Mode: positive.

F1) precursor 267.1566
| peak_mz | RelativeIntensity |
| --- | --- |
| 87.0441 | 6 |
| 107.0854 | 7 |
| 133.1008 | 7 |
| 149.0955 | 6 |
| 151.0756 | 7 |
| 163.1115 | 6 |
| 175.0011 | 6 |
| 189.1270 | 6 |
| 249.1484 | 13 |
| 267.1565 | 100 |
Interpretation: Best ion formula, uncertain: C13H24NaO4+. This spectrum alone may not be enough to confirm it. Confidence 0.72. It comes off at 6.4 min.
Assigned peaks: m/z 87.0441 C4H7O2+ (C9H17NaO2 lost); m/z 107.0854 C8H11+ (C5H13NaO4 lost); m/z 133.1008 C10H13+ (C3H11NaO4 lost); m/z 149.0955 C10H13O+ (C3H11NaO3 lost); m/z 163.1115 C11H15O+ (C2H9NaO3 lost); m/z 189.1270 C13H17O+ (H7NaO3 lost); m/z 267.1565 C13H24NaO4+ precursor
Candidates for C13H24O4 [M+Na]+, with the chance of each: Brassylic acid, O=C(O)CCCCCCCCCCCC(=O)O, p=23%; CC(C)C(O)C1(C)CCC(C(=O)O)C(C)(C)O1, p=3%; other, p=74%

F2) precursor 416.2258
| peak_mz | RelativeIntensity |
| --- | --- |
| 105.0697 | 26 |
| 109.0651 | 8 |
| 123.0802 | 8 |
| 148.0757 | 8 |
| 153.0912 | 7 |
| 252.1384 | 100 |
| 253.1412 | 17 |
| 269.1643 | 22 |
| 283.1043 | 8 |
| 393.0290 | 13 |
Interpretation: Low-mass fragments fit 109.0651 C7H9O+, 105.0697 C8H9+. It comes off at 6.4 min.

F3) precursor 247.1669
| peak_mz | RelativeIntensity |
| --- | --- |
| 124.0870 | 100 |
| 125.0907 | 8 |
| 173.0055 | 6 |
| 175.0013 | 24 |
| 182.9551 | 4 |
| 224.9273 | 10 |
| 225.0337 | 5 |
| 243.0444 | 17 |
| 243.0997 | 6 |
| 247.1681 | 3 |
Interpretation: Best ion formula, uncertain: C12H19N6+. This scan alone may not settle the call. Confidence 0.55. It comes off at 6.5 min.
Assigned peaks: m/z 124.0870 C6H10N3+ (C6H9N3 lost); m/z 247.1681 C12H19N6+ precursor

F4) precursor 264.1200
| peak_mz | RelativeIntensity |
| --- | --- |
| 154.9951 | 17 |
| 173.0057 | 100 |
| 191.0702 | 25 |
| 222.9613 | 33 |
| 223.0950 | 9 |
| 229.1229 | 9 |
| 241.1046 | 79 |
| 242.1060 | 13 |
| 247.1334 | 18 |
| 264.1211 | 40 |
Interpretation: No confident match or formula. It comes off at 6.5 min.

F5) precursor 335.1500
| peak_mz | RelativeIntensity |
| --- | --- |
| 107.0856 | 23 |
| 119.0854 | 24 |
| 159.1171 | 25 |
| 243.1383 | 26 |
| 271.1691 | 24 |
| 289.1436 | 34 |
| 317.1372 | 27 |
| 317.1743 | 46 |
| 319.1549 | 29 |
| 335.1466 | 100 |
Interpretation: Low-mass fragments fit 159.1171 C12H15+, 119.0854 C9H11+, 107.0856 C8H11+. It comes off at 6.5 min.

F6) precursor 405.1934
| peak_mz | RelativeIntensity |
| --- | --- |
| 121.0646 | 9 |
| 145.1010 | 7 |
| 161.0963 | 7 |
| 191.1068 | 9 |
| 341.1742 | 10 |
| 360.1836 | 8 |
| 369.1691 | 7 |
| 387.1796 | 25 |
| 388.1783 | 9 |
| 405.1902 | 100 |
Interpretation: Low-mass fragments fit 145.1010 C11H13+. It comes off at 6.5 min.

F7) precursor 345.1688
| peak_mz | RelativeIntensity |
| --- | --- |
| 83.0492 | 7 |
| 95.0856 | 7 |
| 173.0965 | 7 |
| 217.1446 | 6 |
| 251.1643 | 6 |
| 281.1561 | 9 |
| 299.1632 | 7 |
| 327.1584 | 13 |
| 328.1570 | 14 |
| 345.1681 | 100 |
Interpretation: The ion is C20H25O5+. Confidence 0.98. It comes off at 6.5 min.
Assigned peaks: m/z 83.0492 C5H7O+; m/z 95.0856 C7H11+; m/z 173.0965 C12H13O+ (C8H12O4 lost); m/z 299.1632 C19H23O3+ (CH2O2 lost); m/z 327.1584 C20H23O4+ (H2O lost); m/z 345.1681 C20H25O5+ precursor
Candidates for C20H24O5 [M+H]+, with the chance of each: C=C(C)C1CCC2=CC(OC2=O)C2(C)CC2C(=O)C=C(C)C(=O)C1O, p=6%; CC1CC2(C)C(CC3OC34C(C)C3(C)OC3C3OC324)C2=C1C(=O)OC2, p=4%; other, p=90%

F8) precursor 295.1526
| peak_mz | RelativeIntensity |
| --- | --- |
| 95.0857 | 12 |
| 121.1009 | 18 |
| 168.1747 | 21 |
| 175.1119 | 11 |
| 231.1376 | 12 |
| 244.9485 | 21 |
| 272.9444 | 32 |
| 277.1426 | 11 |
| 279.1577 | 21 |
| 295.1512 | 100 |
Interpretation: Losses from the precursor: H2O to 277.1426, CH2O2 + H2O to 231.1376. Low-mass fragments fit 121.1009 C9H13+, 95.0857 C7H11+. It comes off at 6.5 min.

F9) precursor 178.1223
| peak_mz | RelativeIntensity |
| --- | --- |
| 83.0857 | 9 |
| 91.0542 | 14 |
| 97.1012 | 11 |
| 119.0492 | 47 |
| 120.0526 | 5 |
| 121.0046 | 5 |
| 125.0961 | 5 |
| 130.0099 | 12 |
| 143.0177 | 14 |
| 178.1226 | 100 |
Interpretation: Best ion formula, uncertain: C11H16NO+. Confidence 0.90. It comes off at 6.6 min.
Assigned peaks: m/z 83.0857 C6H11+ (C5H5NO lost); m/z 91.0542 C7H7+ (C4H9NO lost); m/z 97.1012 C7H13+ (C4H3NO lost); m/z 119.0492 C8H7O+ (C3H9N lost); m/z 125.0961 C8H13O+ (C3H3N lost); m/z 178.1226 C11H16NO+ precursor

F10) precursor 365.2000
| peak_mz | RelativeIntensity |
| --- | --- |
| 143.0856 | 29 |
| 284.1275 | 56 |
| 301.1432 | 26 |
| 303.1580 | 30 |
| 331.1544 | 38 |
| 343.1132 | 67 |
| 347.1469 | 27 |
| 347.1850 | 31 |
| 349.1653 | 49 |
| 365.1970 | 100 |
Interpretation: Low-mass fragments fit 143.0856 C11H11+. It comes off at 6.6 min.

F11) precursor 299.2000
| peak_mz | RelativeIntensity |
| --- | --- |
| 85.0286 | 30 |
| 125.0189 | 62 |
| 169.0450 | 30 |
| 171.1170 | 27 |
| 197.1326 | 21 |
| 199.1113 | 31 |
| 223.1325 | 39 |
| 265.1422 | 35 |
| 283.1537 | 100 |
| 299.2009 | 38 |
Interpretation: Best ion formula, uncertain: C20H27O2+. Some main peaks are unassigned, so the spectrum may be mixed. It comes off at 6.6 min.

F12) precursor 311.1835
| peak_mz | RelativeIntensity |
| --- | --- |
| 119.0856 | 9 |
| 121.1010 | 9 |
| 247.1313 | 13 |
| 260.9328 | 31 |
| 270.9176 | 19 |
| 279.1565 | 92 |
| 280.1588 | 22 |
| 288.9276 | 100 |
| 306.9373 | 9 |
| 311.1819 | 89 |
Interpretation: Low-mass fragments fit 121.1010 C9H13+, 119.0856 C9H11+. It comes off at 6.6 min.

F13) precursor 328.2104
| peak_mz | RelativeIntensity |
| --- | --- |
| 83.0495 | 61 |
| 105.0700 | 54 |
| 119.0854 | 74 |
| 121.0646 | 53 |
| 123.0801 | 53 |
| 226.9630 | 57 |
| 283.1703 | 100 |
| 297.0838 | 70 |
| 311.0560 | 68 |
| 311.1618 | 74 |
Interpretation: Best ion formula, uncertain: C17H30NO5+. This scan alone may not settle the call. It comes off at 6.6 min.

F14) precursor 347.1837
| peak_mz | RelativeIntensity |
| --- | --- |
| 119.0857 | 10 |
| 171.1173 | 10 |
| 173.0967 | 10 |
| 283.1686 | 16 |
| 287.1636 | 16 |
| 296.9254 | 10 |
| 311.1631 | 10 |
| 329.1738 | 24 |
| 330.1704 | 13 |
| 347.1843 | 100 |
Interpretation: The ion is C20H27O5+. This scan alone may not settle the call. Confidence 0.90. It comes off at 6.6 min.
Assigned peaks: m/z 119.0857 C9H11+; m/z 171.1173 C13H15+ (C7H12O5 lost); m/z 173.0967 C12H13O+ (C8H14O4 lost); m/z 283.1686 C19H23O2+ (CH2O2 + H2O lost); m/z 287.1636 C18H23O3+ (C2H4O2 lost); m/z 311.1631 C20H23O3+ (2 H2O lost); m/z 329.1738 C20H25O4+ (H2O lost); m/z 347.1843 C20H27O5+ precursor

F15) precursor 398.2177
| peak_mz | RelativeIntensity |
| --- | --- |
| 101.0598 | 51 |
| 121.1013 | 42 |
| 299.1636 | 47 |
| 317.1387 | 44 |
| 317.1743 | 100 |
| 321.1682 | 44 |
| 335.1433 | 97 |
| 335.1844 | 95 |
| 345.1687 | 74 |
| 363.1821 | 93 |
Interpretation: Best ion formula, uncertain: C20H32NO7+. Confidence 0.58. It comes off at 6.6 min.
Assigned peaks: m/z 101.0598 C5H9O2+; m/z 121.1013 C9H13+; m/z 299.1636 C19H23O3+ (CH9NO4 lost); m/z 317.1387 C18H21O5+ (C2H11NO2 lost); m/z 317.1743 C19H25O4+ (CH7NO3 lost); m/z 335.1844 C19H27O5+ (CH5NO2 lost); m/z 345.1687 C20H25O5+ (2 H2O + NH3 lost)

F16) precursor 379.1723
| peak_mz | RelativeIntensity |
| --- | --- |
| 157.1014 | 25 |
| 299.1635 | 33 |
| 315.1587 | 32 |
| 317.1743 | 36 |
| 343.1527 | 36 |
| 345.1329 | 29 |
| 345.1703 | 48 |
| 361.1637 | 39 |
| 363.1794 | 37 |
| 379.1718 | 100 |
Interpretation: Likely calcium adduct ion: CaC15H33NO5S+. Confidence 0.52. It comes off at 6.6 min.

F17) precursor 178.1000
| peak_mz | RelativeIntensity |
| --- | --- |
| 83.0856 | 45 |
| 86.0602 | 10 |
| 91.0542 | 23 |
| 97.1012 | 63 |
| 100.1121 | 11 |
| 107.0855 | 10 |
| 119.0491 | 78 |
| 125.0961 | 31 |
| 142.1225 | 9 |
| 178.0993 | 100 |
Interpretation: [M+H]+ of C8H16ClNO; best candidate, uncertain: 8-chlorooctanamide, NC(=O)CCCCCCCCl. Confidence 0.52. It comes off at 6.6 min.
Assigned peaks: m/z 83.0856 C6H11+ (C2H6ClNO lost); m/z 86.0602 C4H8NO+ (C4H9Cl lost); m/z 97.1012 C7H13+ (CH4ClNO lost); m/z 100.1121 C6H14N+ (C2H3ClO lost); m/z 142.1225 C8H16NO+ (HCl lost); m/z 178.0993 C8H17ClNO+ precursor
Candidates for C8H16ClNO [M+H]+, with the chance of each: 8-chlorooctanamide, NC(=O)CCCCCCCCl, p=52%; other, p=48%

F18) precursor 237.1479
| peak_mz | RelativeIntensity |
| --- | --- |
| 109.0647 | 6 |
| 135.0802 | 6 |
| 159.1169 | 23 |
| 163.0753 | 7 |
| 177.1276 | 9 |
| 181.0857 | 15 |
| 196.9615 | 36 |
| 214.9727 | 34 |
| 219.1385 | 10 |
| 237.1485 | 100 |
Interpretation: Ion C14H21O3+, likely [M+H]+ of C14H20O3; structure open. Confidence 0.95. It comes off at 6.7 min.
Assigned peaks: m/z 109.0647 C7H9O+ (C7H12O2 lost); m/z 135.0802 C9H11O+ (C5H10O2 lost); m/z 159.1169 C12H15+ (C2H6O3 lost); m/z 163.0753 C10H11O2+ (C4H10O lost); m/z 177.1276 C12H17O+ (C2H4O2 lost); m/z 181.0857 C10H13O3+ (C4H8 lost); m/z 219.1385 C14H19O2+ (H2O lost); m/z 237.1485 C14H21O3+ precursor

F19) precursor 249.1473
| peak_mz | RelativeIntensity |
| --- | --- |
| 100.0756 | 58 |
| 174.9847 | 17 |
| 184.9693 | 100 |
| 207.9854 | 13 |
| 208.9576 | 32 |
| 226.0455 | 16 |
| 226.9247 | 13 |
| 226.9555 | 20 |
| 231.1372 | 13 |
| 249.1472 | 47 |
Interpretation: Ion C15H21O3+, likely [M+H]+ of C15H20O3; structure open. Some main peaks are unassigned, so the spectrum may be mixed. It comes off at 6.7 min.

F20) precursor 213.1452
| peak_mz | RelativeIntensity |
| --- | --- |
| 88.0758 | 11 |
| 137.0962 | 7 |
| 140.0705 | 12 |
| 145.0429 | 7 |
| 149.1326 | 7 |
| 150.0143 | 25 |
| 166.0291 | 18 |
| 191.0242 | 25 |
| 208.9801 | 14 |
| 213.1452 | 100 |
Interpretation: The ion is C10H22NaO3+. This ion alone may not settle the call. It comes off at 6.7 min.

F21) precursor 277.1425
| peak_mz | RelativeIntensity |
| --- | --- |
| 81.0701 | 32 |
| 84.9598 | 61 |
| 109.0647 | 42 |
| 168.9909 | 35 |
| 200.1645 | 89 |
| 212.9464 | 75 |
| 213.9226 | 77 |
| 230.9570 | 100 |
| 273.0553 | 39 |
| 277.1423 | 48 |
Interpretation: Best ion formula, uncertain: C16H21O4+. This scan alone may not settle the call. Some main peaks are unassigned, so the spectrum may be mixed. It comes off at 6.7 min.

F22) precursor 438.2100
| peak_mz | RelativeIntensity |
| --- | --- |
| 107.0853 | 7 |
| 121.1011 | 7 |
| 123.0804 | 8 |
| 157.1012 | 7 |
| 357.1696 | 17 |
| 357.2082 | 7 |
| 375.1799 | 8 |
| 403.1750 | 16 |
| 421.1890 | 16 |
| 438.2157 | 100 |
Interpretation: Losses from the precursor: H2O + NH3 to 403.1750. Low-mass fragments fit 157.1012 C12H13+, 123.0804 C8H11O+, 121.1011 C9H13+, 107.0853 C8H11+. It comes off at 6.7 min.

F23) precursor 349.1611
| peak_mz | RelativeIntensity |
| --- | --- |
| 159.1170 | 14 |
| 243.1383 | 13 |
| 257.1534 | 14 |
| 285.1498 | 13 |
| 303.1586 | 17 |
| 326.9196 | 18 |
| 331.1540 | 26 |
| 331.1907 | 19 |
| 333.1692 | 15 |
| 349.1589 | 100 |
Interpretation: Low-mass fragments fit 159.1170 C12H15+. It comes off at 6.7 min.

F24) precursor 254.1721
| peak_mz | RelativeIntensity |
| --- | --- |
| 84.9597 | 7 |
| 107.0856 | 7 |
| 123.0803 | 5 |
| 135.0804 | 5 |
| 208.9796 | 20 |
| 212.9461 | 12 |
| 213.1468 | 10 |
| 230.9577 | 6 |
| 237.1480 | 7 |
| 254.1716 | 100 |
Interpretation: Unknown. It comes off at 6.7 min.

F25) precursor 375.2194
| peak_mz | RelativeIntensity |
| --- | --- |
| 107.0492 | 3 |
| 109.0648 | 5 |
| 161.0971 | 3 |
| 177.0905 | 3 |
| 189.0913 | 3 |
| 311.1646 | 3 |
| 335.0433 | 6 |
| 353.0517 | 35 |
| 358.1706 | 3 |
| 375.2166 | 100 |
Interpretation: Low-mass fragments fit 109.0648 C7H9O+, 107.0492 C7H7O+. It comes off at 6.8 min.

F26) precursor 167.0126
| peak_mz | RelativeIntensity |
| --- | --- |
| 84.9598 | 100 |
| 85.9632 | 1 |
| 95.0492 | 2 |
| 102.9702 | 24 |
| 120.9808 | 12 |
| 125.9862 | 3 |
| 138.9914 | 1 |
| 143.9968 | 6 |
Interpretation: Reads as inorganic or metal-containing ion. Confidence 0.80. It comes off at 6.8 min.

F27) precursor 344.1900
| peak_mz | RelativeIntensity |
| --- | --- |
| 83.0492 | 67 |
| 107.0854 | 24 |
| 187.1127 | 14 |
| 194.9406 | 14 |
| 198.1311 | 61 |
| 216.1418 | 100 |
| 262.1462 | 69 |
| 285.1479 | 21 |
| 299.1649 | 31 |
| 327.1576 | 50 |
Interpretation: Best ion formula, uncertain: C17H30NO4S+. This scan alone may not settle the call. Confidence 0.74. It comes off at 6.8 min.
Assigned peaks: m/z 83.0492 C5H7O+; m/z 107.0854 C8H11+; m/z 187.1127 C13H15O+ (C4H15NO3S lost); m/z 198.1311 C11H20NS+ (C6H10O4 lost); m/z 216.1418 C11H22NOS+ (C6H8O3 lost); m/z 262.1462 C12H24NO3S+ (C5H6O lost)

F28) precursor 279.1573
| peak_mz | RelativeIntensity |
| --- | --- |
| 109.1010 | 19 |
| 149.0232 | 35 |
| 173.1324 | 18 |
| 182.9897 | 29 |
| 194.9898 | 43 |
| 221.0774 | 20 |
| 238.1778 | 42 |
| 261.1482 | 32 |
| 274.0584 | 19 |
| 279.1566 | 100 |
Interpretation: Losses from the precursor: H2O to 261.1482. Low-mass fragments fit 173.1324 C13H17+, 109.1010 C8H13+. It comes off at 6.8 min.

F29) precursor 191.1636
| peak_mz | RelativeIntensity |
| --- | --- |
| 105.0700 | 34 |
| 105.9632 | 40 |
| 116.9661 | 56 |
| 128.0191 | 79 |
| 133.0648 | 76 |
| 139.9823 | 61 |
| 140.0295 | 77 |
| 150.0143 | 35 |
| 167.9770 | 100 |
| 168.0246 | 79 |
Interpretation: Best ion formula, uncertain: C10H23O3+. This scan alone may not settle the call. Some main peaks are unassigned, so the spectrum may be mixed. It comes off at 6.8 min.

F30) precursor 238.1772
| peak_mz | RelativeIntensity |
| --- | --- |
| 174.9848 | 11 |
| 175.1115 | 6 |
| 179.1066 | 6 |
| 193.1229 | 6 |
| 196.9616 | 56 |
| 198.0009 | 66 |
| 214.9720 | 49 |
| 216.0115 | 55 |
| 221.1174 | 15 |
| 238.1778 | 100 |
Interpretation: Best ion formula, uncertain: C12H25NNaO2+. This scan alone may not settle the call. Some main peaks are unassigned, so the spectrum may be mixed. It comes off at 6.8 min.

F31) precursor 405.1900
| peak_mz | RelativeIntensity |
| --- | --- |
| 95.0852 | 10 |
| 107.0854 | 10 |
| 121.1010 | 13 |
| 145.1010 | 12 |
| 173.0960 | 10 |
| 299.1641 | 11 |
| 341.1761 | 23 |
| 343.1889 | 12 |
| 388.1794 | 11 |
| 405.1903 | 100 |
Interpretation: Ion C22H29O7+, likely [M+H]+ of C22H28O7; structure open. Confidence 0.71. It comes off at 6.8 min.
Assigned peaks: m/z 95.0852 C7H11+; m/z 107.0854 C8H11+; m/z 121.1010 C9H13+; m/z 145.1010 C11H13+; m/z 173.0960 C12H13O+; m/z 299.1641 C19H23O3+ (C3H6O4 lost); m/z 341.1761 C21H25O4+ (CH2O2 + H2O lost); m/z 405.1903 C22H29O7+ precursor

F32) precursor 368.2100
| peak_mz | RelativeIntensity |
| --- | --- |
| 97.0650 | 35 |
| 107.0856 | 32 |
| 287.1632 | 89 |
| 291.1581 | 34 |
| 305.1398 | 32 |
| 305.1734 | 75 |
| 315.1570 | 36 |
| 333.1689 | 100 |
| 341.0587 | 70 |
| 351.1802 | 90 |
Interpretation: Low-mass fragments fit 107.0856 C8H11+, 97.0650 C6H9O+. It comes off at 6.9 min.

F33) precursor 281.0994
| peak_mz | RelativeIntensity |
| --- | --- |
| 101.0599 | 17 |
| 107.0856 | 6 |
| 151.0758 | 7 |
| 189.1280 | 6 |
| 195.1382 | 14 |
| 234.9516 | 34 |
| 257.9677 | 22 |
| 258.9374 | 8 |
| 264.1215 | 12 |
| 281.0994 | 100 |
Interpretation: Best ion formula, uncertain: C12H18NaO6+. This ion alone may not settle the call. It comes off at 6.9 min.

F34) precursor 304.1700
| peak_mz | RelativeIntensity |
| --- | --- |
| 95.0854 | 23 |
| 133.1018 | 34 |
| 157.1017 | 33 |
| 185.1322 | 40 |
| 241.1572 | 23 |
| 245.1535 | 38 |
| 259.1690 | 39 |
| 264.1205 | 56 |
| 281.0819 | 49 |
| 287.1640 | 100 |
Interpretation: Low-mass fragments fit 157.1017 C12H13+, 133.1018 C10H13+, 95.0854 C7H11+. It comes off at 6.9 min.

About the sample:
Source given for the study: environmental samples
Instrument: Q Exactive
Preparation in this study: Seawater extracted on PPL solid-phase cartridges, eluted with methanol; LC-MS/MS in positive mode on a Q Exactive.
Extract: PPL solid-phase extraction
Method: positive mode
Material: seawater dissolved organic matter
Dataset: Marine DOM Hawaii K-Bay Survey
Tags: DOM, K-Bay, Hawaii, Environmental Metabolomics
